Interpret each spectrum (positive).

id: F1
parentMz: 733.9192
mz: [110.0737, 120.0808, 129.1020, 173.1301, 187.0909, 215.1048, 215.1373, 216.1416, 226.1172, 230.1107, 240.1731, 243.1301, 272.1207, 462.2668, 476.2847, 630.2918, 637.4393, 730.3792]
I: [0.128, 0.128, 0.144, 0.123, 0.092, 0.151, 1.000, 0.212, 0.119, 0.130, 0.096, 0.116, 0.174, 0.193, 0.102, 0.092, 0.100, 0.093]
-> Low-mass fragments fit 120.0808 C8H10N+. tR 4.8 min.

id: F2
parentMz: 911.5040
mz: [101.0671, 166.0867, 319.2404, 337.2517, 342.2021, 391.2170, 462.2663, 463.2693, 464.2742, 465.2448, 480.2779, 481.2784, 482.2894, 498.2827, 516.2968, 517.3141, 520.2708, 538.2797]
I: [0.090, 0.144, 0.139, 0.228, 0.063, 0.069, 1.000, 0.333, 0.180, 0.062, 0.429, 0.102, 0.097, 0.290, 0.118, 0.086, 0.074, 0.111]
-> [M+Na]+ of C47H68N8O9; a weak lead is CC(C)CC(N)C(=O)NC(CC(C)C)C(=O)NC(C(=O)NC(C(=O)NC(Cc1ccc(O)cc1)C(=O)N1CCCC1C(=O)NC(Cc1c[nH]c2ccccc12)C(=O)O)C(C)C)C(C)C or something close to it. This ion alone may not settle the call. tR 4.7 min.

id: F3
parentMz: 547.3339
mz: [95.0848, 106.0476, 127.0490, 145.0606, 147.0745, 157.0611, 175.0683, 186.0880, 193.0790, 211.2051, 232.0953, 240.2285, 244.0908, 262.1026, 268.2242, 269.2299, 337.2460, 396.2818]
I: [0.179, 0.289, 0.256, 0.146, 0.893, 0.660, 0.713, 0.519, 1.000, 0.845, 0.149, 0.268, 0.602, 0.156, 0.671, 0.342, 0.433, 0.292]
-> Likely formula C25H46N4O9 ([M+H]+, ion C25H47N4O9+). tR 5.9 min.
Chance of each structure for C25H46N4O9 [M+H]+: 0.16 CCCCCCCCCCCCCC(=O)NCC(=O)NC(CO)C(=O)NC(CO)C(=O)NC(CO)C(=O)O (in silico) | 0.84 none of these

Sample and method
Source: Mus musculus
Mass spectrometer: maXis
Health: healthy
Method: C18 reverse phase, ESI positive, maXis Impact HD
Material: duodenum
Treatment: gavage of Tyrosocholic acid
Background: antibiotic treated (ampicillin, vancomycin, neomycin, metronidazole)
Extract: methanol-water (7:3)
Dataset: Antibiotic Mice All Tissue
Keywords: Antibiotics, Bile Acids, Mice tissue
Accession: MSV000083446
